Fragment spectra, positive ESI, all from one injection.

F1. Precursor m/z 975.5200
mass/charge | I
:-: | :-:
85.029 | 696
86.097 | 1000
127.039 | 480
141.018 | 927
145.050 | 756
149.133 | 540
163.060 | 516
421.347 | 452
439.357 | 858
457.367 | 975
By mass alone: 149.133 C11H17+, 86.097 C5H12N+, 85.029 C4H5O2+. Formula: undetermined. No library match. Elutes at 3.4 min.

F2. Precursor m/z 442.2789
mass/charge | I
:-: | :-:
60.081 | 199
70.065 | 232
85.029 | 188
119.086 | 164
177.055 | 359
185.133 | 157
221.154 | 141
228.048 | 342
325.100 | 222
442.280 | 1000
By mass alone: 119.086 C9H11+, 85.029 C4H5O2+, 70.065 C4H8N+, 60.081 C3H10N+. Formula: undetermined. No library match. Elutes at 3.5 min.

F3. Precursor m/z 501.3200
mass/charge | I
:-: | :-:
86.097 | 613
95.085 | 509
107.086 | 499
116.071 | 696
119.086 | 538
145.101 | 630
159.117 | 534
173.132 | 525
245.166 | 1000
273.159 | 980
By mass alone: 173.132 C13H17+, 159.117 C12H15+, 145.101 C11H13+, 119.086 C9H11+, 116.071 C5H10NO2+, 107.086 C8H11+, 95.085 C7H11+, 86.097 C5H12N+. Formula: undetermined. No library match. Elutes at 3.4 min.

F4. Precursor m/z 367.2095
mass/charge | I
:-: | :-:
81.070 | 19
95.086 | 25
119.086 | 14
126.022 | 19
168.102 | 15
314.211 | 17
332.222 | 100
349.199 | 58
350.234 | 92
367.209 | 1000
Mass differences fit H2O to 349.199. By mass alone: 119.086 C9H11+, 95.086 C7H11+, 81.070 C6H9+. Formula: undetermined. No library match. Elutes at 3.5 min.

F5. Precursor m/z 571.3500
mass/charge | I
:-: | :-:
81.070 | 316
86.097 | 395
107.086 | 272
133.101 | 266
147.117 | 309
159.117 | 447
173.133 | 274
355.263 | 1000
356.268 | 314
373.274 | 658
By mass alone: 173.133 C13H17+, 159.117 C12H15+, 147.117 C11H15+, 133.101 C10H13+, 107.086 C8H11+, 86.097 C5H12N+, 81.070 C6H9+. Formula: undetermined. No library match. Elutes at 3.5 min.

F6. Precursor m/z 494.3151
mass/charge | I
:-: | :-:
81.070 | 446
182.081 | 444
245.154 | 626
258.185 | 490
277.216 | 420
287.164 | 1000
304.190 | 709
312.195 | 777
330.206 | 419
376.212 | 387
Ion C27H44NO7+, likely [M+H]+ of C27H43NO7; structure open. Confidence 0.87. Elutes at 3.6 min.
Peak assignments: m/z 376.212 C21H30NO5+; m/z 330.206 C20H28NO3+; m/z 312.195 C17H28O5+•; m/z 304.190 C18H26NO3+; m/z 287.164 C18H23O3+; m/z 277.216 C18H29O2+; m/z 258.185 C17H24NO+; m/z 245.154 C16H21O2+; m/z 182.081 C9H12NO3+; m/z 81.070 C6H9+

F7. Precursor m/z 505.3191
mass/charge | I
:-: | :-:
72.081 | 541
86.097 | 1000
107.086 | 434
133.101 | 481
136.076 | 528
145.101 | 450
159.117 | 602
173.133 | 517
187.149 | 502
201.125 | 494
By mass alone: 173.133 C13H17+, 159.117 C12H15+, 145.101 C11H13+, 133.101 C10H13+, 107.086 C8H11+, 86.097 C5H12N+, 72.081 C4H10N+. Formula: undetermined. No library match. Elutes at 3.4 min.

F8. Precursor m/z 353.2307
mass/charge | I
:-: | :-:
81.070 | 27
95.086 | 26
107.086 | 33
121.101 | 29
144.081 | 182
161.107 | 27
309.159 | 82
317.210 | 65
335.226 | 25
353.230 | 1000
Mass differences fit 2 H2O to 317.210. By mass alone: 161.107 C10H13N2+, 144.081 C10H10N+, 107.086 C8H11+, 95.086 C7H11+, 81.070 C6H9+. Formula: undetermined. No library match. Elutes at 3.6 min.

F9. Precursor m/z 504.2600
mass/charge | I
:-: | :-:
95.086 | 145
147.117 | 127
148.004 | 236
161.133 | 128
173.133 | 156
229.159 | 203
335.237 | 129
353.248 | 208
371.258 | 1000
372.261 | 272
Ion formula C24H42NO8S+; adduct and structure open. Confidence 0.98. Elutes at 3.5 min.
Peak assignments: m/z 229.159 C16H21O+; m/z 173.133 C13H17+; m/z 161.133 C12H17+; m/z 147.117 C11H15+; m/z 95.086 C7H11+

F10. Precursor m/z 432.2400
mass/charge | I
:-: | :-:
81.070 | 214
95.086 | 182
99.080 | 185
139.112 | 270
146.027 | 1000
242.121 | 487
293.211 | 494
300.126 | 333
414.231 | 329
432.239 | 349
Tentative composition C21H38NO6S+. This scan alone may not settle the call. Confidence 0.71. Elutes at 3.6 min.
Peak assignments: m/z 432.239 C21H38NO6S+ (precursor); m/z 414.231 C21H36NO5S+; m/z 300.126 C14H22NO4S+; m/z 293.211 C18H29O3+; m/z 242.121 C12H20NO2S+; m/z 146.027 C5H8NO2S+; m/z 139.112 C9H15O+; m/z 99.080 C6H11O+; m/z 95.086 C7H11+; m/z 81.070 C6H9+

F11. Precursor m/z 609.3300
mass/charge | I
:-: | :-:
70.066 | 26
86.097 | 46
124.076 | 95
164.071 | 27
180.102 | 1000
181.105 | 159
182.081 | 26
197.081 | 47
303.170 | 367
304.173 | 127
Tentative composition C33H45N4O7+. Confidence 0.87. Elutes at 3.6 min.
Peak assignments: m/z 303.170 C17H23N2O3+; m/z 180.102 C10H14NO2+; m/z 124.076 C7H10NO+; m/z 86.097 C5H12N+

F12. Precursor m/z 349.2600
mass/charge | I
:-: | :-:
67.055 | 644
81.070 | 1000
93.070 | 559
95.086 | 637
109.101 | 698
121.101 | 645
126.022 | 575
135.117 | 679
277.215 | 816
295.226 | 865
By mass alone: 135.117 C10H15+, 109.101 C8H13+, 95.086 C7H11+, 93.070 C7H9+, 81.070 C6H9+, 67.055 C5H7+. Tentative formulas, best first: C19H33N4O2+ (score 0.22, explains 100%). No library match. Elutes at 3.4 min.

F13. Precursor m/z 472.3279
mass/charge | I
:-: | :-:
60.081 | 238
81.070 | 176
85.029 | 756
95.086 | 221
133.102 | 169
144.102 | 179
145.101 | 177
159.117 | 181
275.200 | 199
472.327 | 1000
Ion C25H46NO7+, likely [M+H]+ of C25H45NO7; structure open. Class: Fatty Acyls. Confidence 0.96. Elutes at 3.5 min.
Peak assignments: m/z 472.327 C25H46NO7+ (precursor); m/z 159.117 C12H15+; m/z 145.101 C11H13+; m/z 144.102 C7H14NO2+; m/z 133.102 C10H13+; m/z 95.086 C7H11+; m/z 85.029 C4H5O2+; m/z 81.070 C6H9+; m/z 60.081 C3H10N+

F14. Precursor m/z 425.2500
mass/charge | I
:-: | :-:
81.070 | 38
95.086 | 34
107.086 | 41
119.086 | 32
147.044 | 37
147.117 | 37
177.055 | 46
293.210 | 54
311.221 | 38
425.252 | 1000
Mass differences fit C5H8O4 to 293.210. By mass alone: 147.117 C11H15+, 119.086 C9H11+, 107.086 C8H11+, 95.086 C7H11+, 81.070 C6H9+. Formula: undetermined. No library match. Elutes at 3.5 min.

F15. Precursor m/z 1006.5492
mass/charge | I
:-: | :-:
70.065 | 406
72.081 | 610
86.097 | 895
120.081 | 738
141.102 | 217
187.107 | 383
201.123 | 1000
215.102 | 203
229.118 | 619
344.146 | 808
Ion C47H76N9O15+, likely [M+H]+ of C47H75N9O15; structure open. Confidence 0.71. Elutes at 3.6 min.
Peak assignments: m/z 215.102 C9H15N2O4+; m/z 201.123 C9H17N2O3+; m/z 187.107 C8H15N2O3+; m/z 141.102 C7H13N2O+; m/z 120.081 C8H10N+; m/z 86.097 C5H12N+; m/z 72.081 C4H10N+; m/z 70.065 C4H8N+

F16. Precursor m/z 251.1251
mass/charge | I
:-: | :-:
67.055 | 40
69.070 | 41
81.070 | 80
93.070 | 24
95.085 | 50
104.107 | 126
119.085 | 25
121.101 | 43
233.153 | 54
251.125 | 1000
By mass alone: 104.107 C5H14NO+, 95.085 C7H11+, 93.070 C7H9+, 81.070 C6H9+, 69.070 C5H9+, 67.055 C5H7+. Formula: undetermined. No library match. Elutes at 3.5 min.

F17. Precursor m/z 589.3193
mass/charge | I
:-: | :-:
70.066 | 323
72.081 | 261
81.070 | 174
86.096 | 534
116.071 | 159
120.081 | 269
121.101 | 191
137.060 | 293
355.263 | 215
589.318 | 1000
By mass alone: 120.081 C8H10N+, 116.071 C5H10NO2+, 86.096 C5H12N+, 81.070 C6H9+, 72.081 C4H10N+, 70.066 C4H8N+. Formula: undetermined. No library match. Elutes at 3.4 min.

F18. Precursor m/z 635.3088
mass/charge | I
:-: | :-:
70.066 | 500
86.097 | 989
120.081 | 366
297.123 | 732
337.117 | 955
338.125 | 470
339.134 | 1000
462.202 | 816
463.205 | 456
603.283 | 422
Ion C34H43N4O8+, likely [M+H]+ of C34H42N4O8; structure open. Confidence 0.89. Elutes at 3.4 min.
Peak assignments: m/z 603.283 C33H39N4O7+; m/z 463.205 C23H31N2O8+; m/z 462.202 C26H28N3O5+; m/z 339.134 C19H19N2O4+; m/z 338.125 C16H20NO7+; m/z 337.117 C19H17N2O4+; m/z 297.123 C17H17N2O3+; m/z 120.081 C8H10N+; m/z 86.097 C5H12N+; m/z 70.066 C4H8N+
Ranked candidates for C34H42N4O8 [M+H]+: CCC1=C(C)C(Cc2[nH]c(C3c4[nH]c(CC5NC(=O)C(C)=C5CCO)c(C)c4C(=O)C3C(=O)OC)c(CCC(=O)O)c2C)NC1=O (in silico) 12%; none of these 88%

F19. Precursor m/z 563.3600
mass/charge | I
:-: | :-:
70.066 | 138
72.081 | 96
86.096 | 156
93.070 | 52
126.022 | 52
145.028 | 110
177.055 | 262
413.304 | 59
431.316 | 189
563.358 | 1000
Mass differences fit C5H8O4 to 431.316. By mass alone: 93.070 C7H9+, 86.096 C5H12N+, 72.081 C4H10N+, 70.066 C4H8N+. Tentative formulas, best first: C33H47N4O4+ (score 0.11, explains 100%). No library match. Elutes at 3.5 min.

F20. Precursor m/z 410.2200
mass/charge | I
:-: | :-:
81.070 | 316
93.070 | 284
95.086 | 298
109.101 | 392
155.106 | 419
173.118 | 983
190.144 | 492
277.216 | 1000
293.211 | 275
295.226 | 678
Ion formula C18H36NO7S+; adduct and structure open. Confidence 0.90. Elutes at 3.5 min.
Peak assignments: m/z 190.144 C9H20NO3+; m/z 173.118 C9H17O3+; m/z 155.106 C9H15O2+; m/z 109.101 C8H13+; m/z 95.086 C7H11+; m/z 93.070 C7H9+; m/z 81.070 C6H9+

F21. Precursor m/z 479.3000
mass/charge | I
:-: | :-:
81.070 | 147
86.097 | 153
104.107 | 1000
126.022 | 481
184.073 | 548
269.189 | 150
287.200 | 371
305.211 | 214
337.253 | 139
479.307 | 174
By mass alone: 104.107 C5H14NO+, 86.097 C5H12N+, 81.070 C6H9+. Formula: undetermined. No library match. Elutes at 3.6 min.

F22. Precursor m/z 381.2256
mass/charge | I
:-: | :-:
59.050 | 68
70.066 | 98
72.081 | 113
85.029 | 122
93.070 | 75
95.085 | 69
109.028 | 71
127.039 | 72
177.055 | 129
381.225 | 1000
By mass alone: 95.085 C7H11+, 93.070 C7H9+, 85.029 C4H5O2+, 72.081 C4H10N+, 70.066 C4H8N+, 59.050 C3H7O+. Formula: undetermined. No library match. Elutes at 3.5 min.

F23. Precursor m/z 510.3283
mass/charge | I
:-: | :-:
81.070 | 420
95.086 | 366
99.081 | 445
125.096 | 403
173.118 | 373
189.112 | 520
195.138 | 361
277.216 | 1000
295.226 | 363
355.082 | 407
Ion C24H48NO10+, likely [M+NH4]+ of C24H44O10; structure open. Confidence 0.89. Elutes at 3.4 min.
Peak assignments: m/z 277.216 C18H29O2+; m/z 195.138 C12H19O2+; m/z 189.112 C9H17O4+; m/z 173.118 C9H17O3+; m/z 125.096 C8H13O+; m/z 99.081 C6H11O+; m/z 95.086 C7H11+; m/z 81.070 C6H9+

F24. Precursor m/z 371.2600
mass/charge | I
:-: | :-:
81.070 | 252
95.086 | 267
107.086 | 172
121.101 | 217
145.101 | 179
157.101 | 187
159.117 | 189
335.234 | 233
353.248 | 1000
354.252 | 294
By mass alone: 159.117 C12H15+, 157.101 C12H13+, 145.101 C11H13+, 107.086 C8H11+, 95.086 C7H11+, 81.070 C6H9+. Formula: undetermined. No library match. Elutes at 3.4 min.

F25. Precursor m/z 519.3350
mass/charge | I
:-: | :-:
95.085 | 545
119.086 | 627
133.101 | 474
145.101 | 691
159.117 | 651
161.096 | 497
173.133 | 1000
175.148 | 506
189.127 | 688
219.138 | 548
By mass alone: 173.133 C13H17+, 159.117 C12H15+, 145.101 C11H13+, 133.101 C10H13+, 119.086 C9H11+, 95.085 C7H11+. Formula: undetermined. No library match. Elutes at 3.4 min.

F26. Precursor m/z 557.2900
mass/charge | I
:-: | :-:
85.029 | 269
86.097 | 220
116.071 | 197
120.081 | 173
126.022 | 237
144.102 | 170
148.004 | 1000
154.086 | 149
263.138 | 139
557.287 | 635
By mass alone: 120.081 C8H10N+, 116.071 C5H10NO2+, 86.097 C5H12N+, 85.029 C4H5O2+. Formula: undetermined. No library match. Elutes at 3.5 min.

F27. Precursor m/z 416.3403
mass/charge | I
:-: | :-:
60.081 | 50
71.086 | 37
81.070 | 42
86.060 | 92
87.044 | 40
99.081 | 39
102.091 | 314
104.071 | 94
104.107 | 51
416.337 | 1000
Tentative composition C23H46NO5+. This scan alone may not settle the call. Confidence 0.70. Elutes at 3.4 min.
Peak assignments: m/z 416.337 C23H46NO5+ (precursor); m/z 104.107 C5H14NO+; m/z 104.071 C4H10NO2+; m/z 102.091 C5H12NO+; m/z 99.081 C6H11O+; m/z 87.044 C4H7O2+; m/z 86.060 C4H8NO+; m/z 81.070 C6H9+; m/z 71.086 C5H11+; m/z 60.081 C3H10N+

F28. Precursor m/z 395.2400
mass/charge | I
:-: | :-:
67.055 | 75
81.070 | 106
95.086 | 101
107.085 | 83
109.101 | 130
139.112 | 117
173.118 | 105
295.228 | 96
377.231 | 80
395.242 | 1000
Mass differences fit H2O to 377.231. By mass alone: 109.101 C8H13+, 107.085 C8H11+, 95.086 C7H11+, 81.070 C6H9+, 67.055 C5H7+. Formula: undetermined. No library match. Elutes at 3.4 min.

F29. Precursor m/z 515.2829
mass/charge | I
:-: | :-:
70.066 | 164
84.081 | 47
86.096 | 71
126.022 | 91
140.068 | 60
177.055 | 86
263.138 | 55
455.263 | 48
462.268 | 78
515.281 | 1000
Mass differences fit C2H4O2 to 455.263. By mass alone: 86.096 C5H12N+, 84.081 C5H10N+, 70.066 C4H8N+. Formula: undetermined. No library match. Elutes at 3.5 min.

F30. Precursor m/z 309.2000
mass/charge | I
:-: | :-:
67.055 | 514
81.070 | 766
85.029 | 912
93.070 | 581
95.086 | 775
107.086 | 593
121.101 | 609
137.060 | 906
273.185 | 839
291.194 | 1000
By mass alone: 107.086 C8H11+, 95.086 C7H11+, 93.070 C7H9+, 85.029 C4H5O2+, 81.070 C6H9+, 67.055 C5H7+. Formula: undetermined. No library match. Elutes at 3.4 min.

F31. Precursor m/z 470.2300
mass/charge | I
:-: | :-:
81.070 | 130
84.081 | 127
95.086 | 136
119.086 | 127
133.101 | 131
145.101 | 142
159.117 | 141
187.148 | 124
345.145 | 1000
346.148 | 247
By mass alone: 159.117 C12H15+, 145.101 C11H13+, 133.101 C10H13+, 119.086 C9H11+, 95.086 C7H11+, 84.081 C5H10N+, 81.070 C6H9+. Formula: undetermined. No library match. Elutes at 3.4 min.

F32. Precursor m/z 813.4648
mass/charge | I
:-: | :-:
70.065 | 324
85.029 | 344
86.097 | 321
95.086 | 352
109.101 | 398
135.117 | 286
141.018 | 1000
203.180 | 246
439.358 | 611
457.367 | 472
By mass alone: 135.117 C10H15+, 109.101 C8H13+, 95.086 C7H11+, 86.097 C5H12N+, 85.029 C4H5O2+, 70.065 C4H8N+. Formula: undetermined. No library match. Elutes at 3.5 min.

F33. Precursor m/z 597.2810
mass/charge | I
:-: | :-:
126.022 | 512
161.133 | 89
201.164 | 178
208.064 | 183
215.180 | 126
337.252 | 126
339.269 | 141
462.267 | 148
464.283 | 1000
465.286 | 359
By mass alone: 161.133 C12H17+. Formula: undetermined. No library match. Elutes at 3.4 min.

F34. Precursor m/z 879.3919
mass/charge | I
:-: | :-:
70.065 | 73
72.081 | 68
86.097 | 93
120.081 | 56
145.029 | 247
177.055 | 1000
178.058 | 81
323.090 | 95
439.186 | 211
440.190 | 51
By mass alone: 120.081 C8H10N+, 86.097 C5H12N+, 72.081 C4H10N+, 70.065 C4H8N+. Formula: undetermined. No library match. Elutes at 3.5 min.

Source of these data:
Source: Mus musculus
Acquired on: Q Exactive
Preparation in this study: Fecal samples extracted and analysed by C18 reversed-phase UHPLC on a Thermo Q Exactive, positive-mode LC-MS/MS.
Study design: Fecal metabolomics of mice subjected to sleep disruption compared with undisturbed controls. Mice on regular chow or high-fat diet were sampled before sleep disruption and 2 and 4 days after it began.
Sample: material: feces; strain: C57BL/6N; treatment: control (no sleep disruption); method: C18 RP UHPLC, Q Exactive, positive mode; medium: regular chow diet; time: day 2 of sleep disruption; latitude and longitude as deposited: 42.06 N, 87.67 W
Title: ONR MouseStudy
